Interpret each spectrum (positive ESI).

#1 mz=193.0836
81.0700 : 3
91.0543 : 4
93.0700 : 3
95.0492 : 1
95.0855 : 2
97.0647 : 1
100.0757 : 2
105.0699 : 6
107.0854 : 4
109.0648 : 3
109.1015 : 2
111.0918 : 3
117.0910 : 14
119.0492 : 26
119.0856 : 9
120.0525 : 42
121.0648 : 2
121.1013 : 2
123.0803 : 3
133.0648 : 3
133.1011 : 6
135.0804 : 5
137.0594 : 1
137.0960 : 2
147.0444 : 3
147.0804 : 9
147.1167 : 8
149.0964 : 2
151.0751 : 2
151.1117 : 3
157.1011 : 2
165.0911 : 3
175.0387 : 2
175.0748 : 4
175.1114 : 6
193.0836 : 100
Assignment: Tentative composition C9H14NaO3+. This scan alone may not settle the call. Retention time: 255 s.

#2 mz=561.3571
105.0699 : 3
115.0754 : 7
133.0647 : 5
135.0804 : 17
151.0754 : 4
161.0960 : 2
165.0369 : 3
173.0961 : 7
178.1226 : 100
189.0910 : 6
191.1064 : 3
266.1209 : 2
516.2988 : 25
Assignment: Precursor loses C2H7N to 516.2988. By mass alone: 135.0804 C9H11O+, 115.0754 C6H11O2+. Ranked ion formulas (unconfirmed): C28H53N2O7S+ (98% of fragment height). Retention time: 251 s.

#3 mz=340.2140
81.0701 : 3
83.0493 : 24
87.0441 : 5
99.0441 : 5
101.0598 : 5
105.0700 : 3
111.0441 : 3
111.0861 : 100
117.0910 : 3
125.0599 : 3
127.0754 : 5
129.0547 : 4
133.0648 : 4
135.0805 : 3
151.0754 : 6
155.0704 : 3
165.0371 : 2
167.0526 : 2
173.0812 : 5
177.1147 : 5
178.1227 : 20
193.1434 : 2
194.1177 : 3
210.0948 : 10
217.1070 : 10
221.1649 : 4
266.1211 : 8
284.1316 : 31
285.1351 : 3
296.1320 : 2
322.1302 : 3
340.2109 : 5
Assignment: By mass alone: 173.0812 C8H13O4+, 101.0598 C5H9O2+, 99.0441 C5H7O2+, 87.0441 C4H7O2+, 83.0493 C5H7O+. Retention time: 253 s.

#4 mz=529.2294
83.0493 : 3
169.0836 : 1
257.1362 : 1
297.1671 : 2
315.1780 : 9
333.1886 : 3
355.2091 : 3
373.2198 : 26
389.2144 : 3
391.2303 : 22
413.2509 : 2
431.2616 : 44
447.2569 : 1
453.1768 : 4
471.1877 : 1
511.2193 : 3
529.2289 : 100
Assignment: Tentative composition C20H42NaO12S+. This ion alone may not settle the call. Retention time: 254 s.
Fragment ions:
529.2289 precursor
511.2193 C20H40NaO11S+ (H2O lost)
453.1768 C17H34NaO10S+ (C3H8O2 lost)
431.2616 C20H40NaO8+ (H2O4S lost)
391.2303 C17H36NaO8+ (C3H6O4S lost)
389.2144 C17H34NaO8+ (C3H8O4S lost)
373.2198 C17H34NaO7+ (C3H8O5S lost)
333.1886 C14H30NaO7+ (C6H12O5S lost)
315.1780 C14H28NaO6+
83.0493 C5H7O+

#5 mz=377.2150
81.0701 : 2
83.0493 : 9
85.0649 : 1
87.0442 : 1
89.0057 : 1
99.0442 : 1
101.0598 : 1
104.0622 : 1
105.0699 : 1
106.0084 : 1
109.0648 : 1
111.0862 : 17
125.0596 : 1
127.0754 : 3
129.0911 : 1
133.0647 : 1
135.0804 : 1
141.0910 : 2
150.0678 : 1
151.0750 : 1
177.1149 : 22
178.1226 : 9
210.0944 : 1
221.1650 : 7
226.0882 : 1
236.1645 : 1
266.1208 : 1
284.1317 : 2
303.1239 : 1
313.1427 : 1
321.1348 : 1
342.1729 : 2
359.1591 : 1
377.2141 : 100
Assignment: Composition C16H34NaO8+; not identified further. This ion alone may not settle the call. Retention time: 255 s.

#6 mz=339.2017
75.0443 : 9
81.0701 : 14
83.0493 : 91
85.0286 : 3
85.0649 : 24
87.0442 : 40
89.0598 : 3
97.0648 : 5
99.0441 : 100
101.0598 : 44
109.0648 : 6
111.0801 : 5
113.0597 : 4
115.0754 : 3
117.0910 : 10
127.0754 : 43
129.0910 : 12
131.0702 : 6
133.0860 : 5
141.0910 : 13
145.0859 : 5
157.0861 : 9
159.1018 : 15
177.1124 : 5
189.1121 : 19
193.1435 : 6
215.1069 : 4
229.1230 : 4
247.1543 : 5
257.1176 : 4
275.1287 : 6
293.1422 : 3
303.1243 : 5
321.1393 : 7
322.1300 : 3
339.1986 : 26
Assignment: Ion C15H31O8+, likely [M+H]+ of C15H30O8; structure open. Retention time: 250 s.
Fragment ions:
339.1986 precursor
247.1543 C12H23O5+ (C3H8O3 lost)
193.1435 C9H21O4+ (C6H10O4 lost)
189.1121 C9H17O4+ (C6H14O4 lost)
177.1124 C8H17O4+ (C7H14O4 lost)
159.1018 C8H15O3+ (C7H16O5 lost)
157.0861 C8H13O3+ (C7H18O5 lost)
145.0859 C7H13O3+ (C8H18O5 lost)
141.0910 C8H13O2+ (C7H18O6 lost)
133.0860 C6H13O3+
131.0702 C6H11O3+
129.0910 C7H13O2+
127.0754 C7H11O2+
117.0910 C6H13O2+
111.0801 C7H11O+
109.0648 C7H9O+
101.0598 C5H9O2+
99.0441 C5H7O2+
97.0648 C6H9O+
87.0442 C4H7O2+
85.0649 C5H9O+
83.0493 C5H7O+
81.0701 C6H9+
75.0443 C3H7O2+

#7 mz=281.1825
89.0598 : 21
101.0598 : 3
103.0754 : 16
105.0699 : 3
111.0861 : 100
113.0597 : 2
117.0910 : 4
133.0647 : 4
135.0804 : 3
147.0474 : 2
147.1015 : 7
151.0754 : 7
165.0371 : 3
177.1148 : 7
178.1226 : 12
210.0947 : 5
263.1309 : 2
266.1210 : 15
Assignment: By mass alone: 147.1015 C7H15O3+, 103.0754 C5H11O2+, 89.0598 C4H9O2+. Retention time: 253 s.

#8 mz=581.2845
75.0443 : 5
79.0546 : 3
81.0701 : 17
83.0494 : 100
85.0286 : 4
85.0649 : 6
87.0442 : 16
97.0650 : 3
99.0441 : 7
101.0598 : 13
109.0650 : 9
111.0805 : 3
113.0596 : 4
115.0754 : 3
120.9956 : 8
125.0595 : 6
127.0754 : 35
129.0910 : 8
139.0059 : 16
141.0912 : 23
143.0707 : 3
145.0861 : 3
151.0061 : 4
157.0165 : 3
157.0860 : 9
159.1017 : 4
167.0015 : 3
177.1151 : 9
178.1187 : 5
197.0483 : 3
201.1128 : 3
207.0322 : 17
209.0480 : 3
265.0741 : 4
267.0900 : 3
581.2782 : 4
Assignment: By mass alone: 157.0860 C8H13O3+, 141.0912 C8H13O2+, 129.0910 C7H13O2+, 127.0754 C7H11O2+, 125.0595 C7H9O2+, 109.0650 C7H9O+, 101.0598 C5H9O2+, 99.0441 C5H7O2+, 87.0442 C4H7O2+, 85.0649 C5H9O+, 83.0494 C5H7O+, 81.0701 C6H9+. Retention time: 250 s.

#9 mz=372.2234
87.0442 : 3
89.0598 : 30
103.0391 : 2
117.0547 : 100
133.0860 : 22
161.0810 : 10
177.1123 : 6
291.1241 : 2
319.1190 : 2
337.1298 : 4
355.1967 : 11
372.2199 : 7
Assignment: Likely COC(=O)COCCOCCOCCOCCOCCOCCO (C15H30O9, [M+NH4]+). Likely class: Carboxylic acids and derivatives. Retention time: 246 s.
Fragment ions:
372.2199 precursor
355.1967 C15H31O9+ (NH3 lost)
177.1123 C8H17O4+ (C7H17NO5 lost)
161.0810 C7H13O4+
133.0860 C6H13O3+
117.0547 C5H9O3+
89.0598 C4H9O2+
Ranked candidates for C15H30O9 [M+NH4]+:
COC(=O)COCCOCCOCCOCCOCCOCCO, p=0.73
O=C(O)CCOCCOCCOCCOCCOCCOCCO, p=0.05
other, p=0.22

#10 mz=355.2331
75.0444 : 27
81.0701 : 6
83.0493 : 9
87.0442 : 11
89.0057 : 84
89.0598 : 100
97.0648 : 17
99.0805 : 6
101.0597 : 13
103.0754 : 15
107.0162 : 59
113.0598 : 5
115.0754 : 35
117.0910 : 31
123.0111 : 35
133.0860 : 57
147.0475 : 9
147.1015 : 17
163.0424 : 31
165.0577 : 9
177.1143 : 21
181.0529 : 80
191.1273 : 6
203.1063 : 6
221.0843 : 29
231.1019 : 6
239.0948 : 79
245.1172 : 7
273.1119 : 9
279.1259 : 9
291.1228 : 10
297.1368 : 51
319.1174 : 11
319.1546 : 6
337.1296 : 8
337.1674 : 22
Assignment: Tentative composition C16H35O8+. Retention time: 257 s.

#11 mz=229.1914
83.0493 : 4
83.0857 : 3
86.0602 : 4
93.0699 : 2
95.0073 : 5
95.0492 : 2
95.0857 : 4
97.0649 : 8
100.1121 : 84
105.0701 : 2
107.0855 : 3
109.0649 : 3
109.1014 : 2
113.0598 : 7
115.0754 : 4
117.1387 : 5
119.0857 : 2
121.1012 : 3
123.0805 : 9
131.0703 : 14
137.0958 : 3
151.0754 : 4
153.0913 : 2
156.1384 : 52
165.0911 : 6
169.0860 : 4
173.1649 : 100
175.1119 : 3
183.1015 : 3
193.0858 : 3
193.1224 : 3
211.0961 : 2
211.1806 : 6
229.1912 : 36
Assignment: Tentatively N-[6-(propanoylamino)hexyl]propanamide, CCC(=O)NCCCCCCNC(=O)CC (C12H24N2O2, [M+H]+). Likely class: Carboxylic acids and derivatives. Retention time: 256 s.
Fragment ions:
229.1912 precursor
211.1806 C12H23N2O+ (H2O lost)
173.1649 C9H21N2O+ (C3H4O lost)
156.1384 C9H18NO+ (C3H7NO lost)
123.0805 C8H11O+ (C4H14N2O lost)
117.1387 C6H17N2+ (C6H8O2 lost)
113.0598 C6H9O2+ (C6H16N2 lost)
100.1121 C6H14N+ (C6H11NO2 lost)
97.0649 C6H9O+ (C6H16N2O lost)
86.0602 C4H8NO+ (C8H17NO lost)
83.0493 C5H7O+ (C7H18N2O lost)
Ranked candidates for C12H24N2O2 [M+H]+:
N-[6-(propanoylamino)hexyl]propanamide, CCC(=O)NCCCCCCNC(=O)CC, p=0.53
other, p=0.47

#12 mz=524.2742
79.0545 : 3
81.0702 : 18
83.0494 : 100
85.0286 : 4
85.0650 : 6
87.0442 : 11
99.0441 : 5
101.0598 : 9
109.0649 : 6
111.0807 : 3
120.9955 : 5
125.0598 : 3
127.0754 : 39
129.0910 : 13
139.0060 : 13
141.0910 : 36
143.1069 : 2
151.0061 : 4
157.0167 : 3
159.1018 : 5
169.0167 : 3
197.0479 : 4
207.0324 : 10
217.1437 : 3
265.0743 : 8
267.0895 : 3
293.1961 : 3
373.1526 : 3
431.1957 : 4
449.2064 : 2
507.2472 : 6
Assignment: Tentative composition C20H46NO12S+. Retention time: 248 s.
Fragment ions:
507.2472 C20H43O12S+ (NH3 lost)
265.0743 C10H17O6S+
207.0324 C7H11O5S+
159.1018 C8H15O3+
151.0061 C4H7O4S+
141.0910 C8H13O2+
139.0060 C3H7O4S+
129.0910 C7H13O2+
127.0754 C7H11O2+
120.9955 C3H5O3S+
109.0649 C7H9O+
101.0598 C5H9O2+
99.0441 C5H7O2+
87.0442 C4H7O2+
85.0650 C5H9O+
83.0494 C5H7O+
81.0702 C6H9+

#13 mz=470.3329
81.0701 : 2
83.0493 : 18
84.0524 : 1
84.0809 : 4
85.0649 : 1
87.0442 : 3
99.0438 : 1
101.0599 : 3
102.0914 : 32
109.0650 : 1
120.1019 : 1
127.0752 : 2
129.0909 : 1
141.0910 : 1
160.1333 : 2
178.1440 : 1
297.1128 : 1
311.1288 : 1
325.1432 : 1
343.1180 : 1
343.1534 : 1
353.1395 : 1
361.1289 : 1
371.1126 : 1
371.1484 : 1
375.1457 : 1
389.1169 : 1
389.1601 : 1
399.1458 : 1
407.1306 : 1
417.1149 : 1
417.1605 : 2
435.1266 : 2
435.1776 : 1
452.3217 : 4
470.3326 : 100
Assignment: Precursor loses H2O to 452.3217. Ranked ion formulas (unconfirmed): C22H48NO9+ (72% of fragment height). Under C22H48NO9+: assigned ions: 452.3217 C22H46NO8+, 160.1333 C8H18NO2+, 141.0910 C8H13O2+, 127.0752 C7H11O2+, 102.0914 C5H12NO+, 101.0599 C5H9O2+, 87.0442 C4H7O2+, 84.0809 C5H10N+, 83.0493 C5H7O+, 81.0701 C6H9+. Retention time: 255 s.

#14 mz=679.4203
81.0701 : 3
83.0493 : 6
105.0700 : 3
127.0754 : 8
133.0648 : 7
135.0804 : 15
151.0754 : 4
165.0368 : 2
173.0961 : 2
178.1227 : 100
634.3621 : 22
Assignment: Precursor loses C2H7N to 634.3621. By mass alone: 135.0804 C9H11O+, 127.0754 C7H11O2+, 83.0493 C5H7O+. Retention time: 254 s.

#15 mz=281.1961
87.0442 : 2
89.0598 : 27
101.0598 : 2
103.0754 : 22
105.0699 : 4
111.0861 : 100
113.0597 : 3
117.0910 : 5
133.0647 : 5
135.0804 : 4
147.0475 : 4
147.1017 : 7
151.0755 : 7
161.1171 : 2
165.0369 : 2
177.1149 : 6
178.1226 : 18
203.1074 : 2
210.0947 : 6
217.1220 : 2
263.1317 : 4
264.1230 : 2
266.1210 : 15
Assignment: Ion C13H29O6+, likely [M+H]+ of C13H28O6; structure open. Some main peaks are unassigned, so the spectrum may be mixed. Retention time: 250 s.

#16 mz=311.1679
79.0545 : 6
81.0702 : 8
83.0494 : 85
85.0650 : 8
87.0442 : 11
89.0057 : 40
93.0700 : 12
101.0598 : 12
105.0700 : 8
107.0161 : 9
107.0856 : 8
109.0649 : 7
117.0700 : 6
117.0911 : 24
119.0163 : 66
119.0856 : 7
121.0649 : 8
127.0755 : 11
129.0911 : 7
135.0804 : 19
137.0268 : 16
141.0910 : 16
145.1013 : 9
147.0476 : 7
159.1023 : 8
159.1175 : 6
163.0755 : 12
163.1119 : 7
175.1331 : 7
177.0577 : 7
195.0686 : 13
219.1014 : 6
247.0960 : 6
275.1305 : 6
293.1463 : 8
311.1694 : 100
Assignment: Tentative composition C17H27O3S+. Retention time: 247 s.
Fragment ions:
311.1694 precursor
219.1014 C13H15O3+ (C4H12S lost)
177.0577 C7H13O3S+ (C10H14 lost)
175.1331 C9H19O3+ (C8H8S lost)
163.1119 C11H15O+ (C6H12O2S lost)
163.0755 C10H11O2+ (C7H16OS lost)
159.1175 C12H15+ (C5H12O3S lost)
159.1023 C8H15O3+ (C9H12S lost)
147.0476 C6H11O2S+ (C11H16O lost)
145.1013 C11H13+ (C6H14O3S lost)
141.0910 C8H13O2+ (C9H14OS lost)
137.0268 C4H9O3S+ (C13H18 lost)
135.0804 C9H11O+ (C8H16O2S lost)
129.0911 C7H13O2+ (C10H14OS lost)
127.0755 C7H11O2+ (C10H16OS lost)
121.0649 C8H9O+ (C9H18O2S lost)
119.0856 C9H11+ (C8H16O3S lost)
119.0163 C4H7O2S+ (C13H20O lost)
117.0911 C6H13O2+ (C11H14OS lost)
117.0700 C9H9+ (C8H18O3S lost)
109.0649 C7H9O+
107.0856 C8H11+
107.0161 C3H7O2S+
105.0700 C8H9+
101.0598 C5H9O2+
93.0700 C7H9+
89.0057 C3H5OS+
87.0442 C4H7O2+
85.0650 C5H9O+
83.0494 C5H7O+
81.0702 C6H9+
79.0545 C6H7+

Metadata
Source given for the study: environmental samples
Mass spectrometer: Q Exactive
Preparation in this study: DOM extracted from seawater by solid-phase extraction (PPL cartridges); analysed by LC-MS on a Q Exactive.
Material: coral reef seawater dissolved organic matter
Extract: solid-phase extraction (PPL)
Method: Q Exactive LC-MS
Setting: coral reef
Title: DOM - Curacao Coral Reef
MassIVE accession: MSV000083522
